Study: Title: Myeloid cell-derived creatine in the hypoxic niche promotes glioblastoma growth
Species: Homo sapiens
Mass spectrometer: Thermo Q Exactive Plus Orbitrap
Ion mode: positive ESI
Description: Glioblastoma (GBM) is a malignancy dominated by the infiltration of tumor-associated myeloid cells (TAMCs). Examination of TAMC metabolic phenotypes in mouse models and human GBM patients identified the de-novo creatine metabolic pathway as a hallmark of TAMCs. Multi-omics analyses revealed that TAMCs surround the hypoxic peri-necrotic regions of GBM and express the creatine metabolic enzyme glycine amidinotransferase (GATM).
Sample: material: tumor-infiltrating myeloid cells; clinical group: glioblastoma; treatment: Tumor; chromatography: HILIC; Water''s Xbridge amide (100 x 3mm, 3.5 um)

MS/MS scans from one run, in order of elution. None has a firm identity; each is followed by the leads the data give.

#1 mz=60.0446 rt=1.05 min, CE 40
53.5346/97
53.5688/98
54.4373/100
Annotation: Best ion formula, uncertain: C2H6NO+. Possibly formed in the source. Much of the strong signal is not assigned to this ion.

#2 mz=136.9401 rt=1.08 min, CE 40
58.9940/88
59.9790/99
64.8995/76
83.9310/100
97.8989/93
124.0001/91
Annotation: Likely inorganic or metal-containing ion. Estimated probability 0.65.

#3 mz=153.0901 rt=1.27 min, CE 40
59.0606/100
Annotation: Tentative formulas, best first: C4H14ClN4+ (70% of fragment height). By mass alone: 59.0606 C2H7N2+.

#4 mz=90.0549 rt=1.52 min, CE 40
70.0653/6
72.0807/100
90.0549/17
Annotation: The ion is C3H8NO2+. Much of the strong signal is not assigned to this ion.

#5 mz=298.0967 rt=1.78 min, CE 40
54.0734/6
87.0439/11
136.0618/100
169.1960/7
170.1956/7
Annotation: Tentatively 5'-methylthioadenosine, CSCC1OC(n2cnc3c(N)ncnc32)C(O)C1O or a related isomer (C11H15N5O3S, [M+H]+). Estimated probability 0.51.
Peak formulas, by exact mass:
- 136.0618 C5H6N5+
- 87.0439 C4H7O2+
Structure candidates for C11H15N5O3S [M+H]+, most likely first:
- 5'-methylthioadenosine, CSCC1OC(n2cnc3c(N)ncnc32)C(O)C1O: 11%
- not listed: 89%

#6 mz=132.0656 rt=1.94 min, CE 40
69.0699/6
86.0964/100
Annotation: Best ion formula, uncertain: C5H10NO3+. The call may need more than this one scan. Much of the strong signal is not assigned to this ion. The spectrum may be mixed.

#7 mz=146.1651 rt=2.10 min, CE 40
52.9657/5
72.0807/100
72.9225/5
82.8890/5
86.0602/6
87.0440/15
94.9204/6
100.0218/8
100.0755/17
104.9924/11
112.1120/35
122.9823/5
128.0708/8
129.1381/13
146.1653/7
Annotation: Likely spermidine, NCCCCNCCCN or a close isomer (C7H19N3, [M+H]+). Class: Organonitrogen compounds. Estimated probability 0.87. The spectrum may be mixed.
Peak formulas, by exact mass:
- 146.1653 C7H20N3+ precursor
- 129.1381 C7H17N2+ (loss of NH3)
- 72.0807 C4H10N+ (loss of C3H10N2)
Structure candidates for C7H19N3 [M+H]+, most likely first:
- spermidine, NCCCCNCCCN: 44%
- not listed: 56%

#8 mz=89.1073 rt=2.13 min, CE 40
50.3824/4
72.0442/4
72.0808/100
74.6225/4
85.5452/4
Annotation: Tentatively Putrescine, NCCCCN or a related isomer (C4H12N2, [M+H]+). Class: Organonitrogen compounds. Estimated probability 0.62.
Peak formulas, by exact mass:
- 72.0808 C4H10N+ (loss of NH3)
Structure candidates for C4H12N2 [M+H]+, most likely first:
- Putrescine, NCCCCN: 46%
- not listed: 54%

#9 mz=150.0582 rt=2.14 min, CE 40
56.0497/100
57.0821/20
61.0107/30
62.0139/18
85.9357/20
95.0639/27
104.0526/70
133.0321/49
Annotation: [M+H]+ of C5H11NO2S, probably Methionine, CSCCC(N)C(=O)O. Class: Carboxylic acids and derivatives. Estimated probability 0.88.
Peak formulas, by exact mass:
- 133.0321 C5H9O2S+ (loss of NH3)
- 104.0526 C4H10NS+ (loss of CH2O2)
- 61.0107 C2H5S+ (loss of C3H7NO2)
- 56.0497 C3H6N+ (loss of C2H6O2S)
Structure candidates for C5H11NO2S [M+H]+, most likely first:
- Methionine, CSCCC(N)C(=O)O: 88%
- not listed: 12%

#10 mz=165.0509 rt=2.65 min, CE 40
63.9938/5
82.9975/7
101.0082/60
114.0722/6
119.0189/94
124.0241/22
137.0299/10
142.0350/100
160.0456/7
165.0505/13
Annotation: Reads as magnesium adduct ion (MgC6H9N2O2+). Estimated probability 0.94.

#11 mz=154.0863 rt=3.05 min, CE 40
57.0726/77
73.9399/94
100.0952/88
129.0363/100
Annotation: The ion is C8H12NO2+. Much of the strong signal is not assigned to this ion.

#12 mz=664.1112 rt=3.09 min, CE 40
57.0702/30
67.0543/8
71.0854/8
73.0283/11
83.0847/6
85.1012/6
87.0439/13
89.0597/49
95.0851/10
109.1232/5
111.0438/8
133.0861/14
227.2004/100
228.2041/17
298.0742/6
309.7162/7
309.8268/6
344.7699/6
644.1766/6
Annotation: Tentative formulas, best first: C26H27NNaO18+ (73% of fragment height). By mass alone: 133.0861 C6H13O3+, 111.0438 C6H7O2+, 95.0851 C7H11+, 89.0597 C4H9O2+, 87.0439 C4H7O2+, 85.1012 C6H13+, 73.0283 C3H5O2+, 71.0854 C5H11+, 67.0543 C5H7+, 57.0702 C4H9+.

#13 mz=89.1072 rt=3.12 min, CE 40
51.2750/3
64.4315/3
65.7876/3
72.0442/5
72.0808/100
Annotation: Tentatively Putrescine, NCCCCN or a related isomer (C4H12N2, [M+H]+). Class: Organonitrogen compounds. Estimated probability 0.62.
Peak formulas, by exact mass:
- 72.0808 C4H10N+ (loss of NH3)
Structure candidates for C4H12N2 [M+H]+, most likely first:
- Putrescine, NCCCCN: 46%
- not listed: 54%

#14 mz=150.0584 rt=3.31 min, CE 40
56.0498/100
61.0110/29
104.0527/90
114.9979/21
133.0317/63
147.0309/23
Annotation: [M+H]+ of C5H11NO2S, probably Methionine, CSCCC(N)C(=O)O. Class: Carboxylic acids and derivatives. Estimated probability 0.89.
Peak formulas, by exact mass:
- 133.0317 C5H9O2S+ (loss of NH3)
- 104.0527 C4H10NS+ (loss of CH2O2)
- 61.0110 C2H5S+ (loss of C3H7NO2)
- 56.0498 C3H6N+ (loss of C2H6O2S)
Structure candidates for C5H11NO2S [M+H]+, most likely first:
- Methionine, CSCCC(N)C(=O)O: 89%
- not listed: 11%

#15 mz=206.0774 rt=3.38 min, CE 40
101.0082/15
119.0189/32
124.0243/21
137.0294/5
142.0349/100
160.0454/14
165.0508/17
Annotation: Reads as magnesium adduct ion (MgC8H12N3O2+). Estimated probability 0.76.

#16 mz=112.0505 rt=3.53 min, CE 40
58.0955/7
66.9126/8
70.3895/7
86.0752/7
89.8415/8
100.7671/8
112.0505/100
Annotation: The ion is C4H6N3O+. A better scan would help confirm this.

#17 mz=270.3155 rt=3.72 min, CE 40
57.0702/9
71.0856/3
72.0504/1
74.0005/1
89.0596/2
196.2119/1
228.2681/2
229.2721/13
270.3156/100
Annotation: The ion is C18H40N+.

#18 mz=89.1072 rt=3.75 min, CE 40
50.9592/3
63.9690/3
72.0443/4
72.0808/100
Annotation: Ion C4H13N2+, likely [M+H]+ of C4H12N2; structure open. Class: Organonitrogen compounds. Estimated probability 0.89.
Peak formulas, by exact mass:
- 72.0808 C4H10N+ (loss of NH3)
Structure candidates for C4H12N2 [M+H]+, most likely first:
- Putrescine, NCCCCN: 34%
- not listed: 66%

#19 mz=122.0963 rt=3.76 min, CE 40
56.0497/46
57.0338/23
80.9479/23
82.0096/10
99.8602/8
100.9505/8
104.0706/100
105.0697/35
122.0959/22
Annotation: The ion is C8H12N+. The spectrum may be mixed.
